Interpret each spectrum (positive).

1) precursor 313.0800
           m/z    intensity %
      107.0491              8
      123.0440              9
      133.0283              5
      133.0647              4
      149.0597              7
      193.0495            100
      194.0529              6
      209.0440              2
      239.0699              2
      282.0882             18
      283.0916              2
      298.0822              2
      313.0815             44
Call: Formula candidates: C9H18N2O8P+ (74% of fragment height). Retention 353 s.

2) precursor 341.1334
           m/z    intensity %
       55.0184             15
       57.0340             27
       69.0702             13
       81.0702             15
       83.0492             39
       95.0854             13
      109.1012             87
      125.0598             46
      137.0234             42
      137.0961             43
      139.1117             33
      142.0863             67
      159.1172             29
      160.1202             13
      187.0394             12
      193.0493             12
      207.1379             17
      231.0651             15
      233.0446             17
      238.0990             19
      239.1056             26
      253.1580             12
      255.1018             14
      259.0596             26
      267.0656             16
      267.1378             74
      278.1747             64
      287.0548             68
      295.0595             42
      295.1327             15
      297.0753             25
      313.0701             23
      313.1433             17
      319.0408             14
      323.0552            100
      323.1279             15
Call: Small ions: 159.1172 C12H15+, 142.0863 C7H12NO2+, 125.0598 C7H9O2+, 109.1012 C8H13+, 95.0854 C7H11+, 83.0492 C5H7O+, 81.0702 C6H9+, 69.0702 C5H9+, 57.0340 C3H5O+, 55.0184 C3H3O+. Retention 354 s.

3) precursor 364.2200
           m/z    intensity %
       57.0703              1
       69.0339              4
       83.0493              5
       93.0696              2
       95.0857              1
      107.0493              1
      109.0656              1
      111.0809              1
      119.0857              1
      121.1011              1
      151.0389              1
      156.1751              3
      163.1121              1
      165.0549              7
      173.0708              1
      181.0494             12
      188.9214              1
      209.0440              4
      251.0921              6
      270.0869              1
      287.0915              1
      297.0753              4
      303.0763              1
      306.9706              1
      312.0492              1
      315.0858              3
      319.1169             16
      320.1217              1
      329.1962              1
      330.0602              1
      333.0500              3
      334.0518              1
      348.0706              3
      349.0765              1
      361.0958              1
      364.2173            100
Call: Small ions: 163.1121 C11H15O+, 156.1751 C10H22N+, 121.1011 C9H13+, 119.0857 C9H11+, 111.0809 C7H11O+, 107.0493 C7H7O+, 95.0857 C7H11+, 93.0696 C7H9+, 83.0493 C5H7O+, 69.0339 C4H5O+, 57.0703 C4H9+. Retention 357 s.

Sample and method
Instrument: Q-Exactive plus
Preparation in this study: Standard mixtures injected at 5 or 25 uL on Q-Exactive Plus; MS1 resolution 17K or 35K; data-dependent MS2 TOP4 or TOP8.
Run details: dose: concentration level 1; method: MS1 resolution 17K, TOP8; material: NIH standard mixture; run type: standard
Title: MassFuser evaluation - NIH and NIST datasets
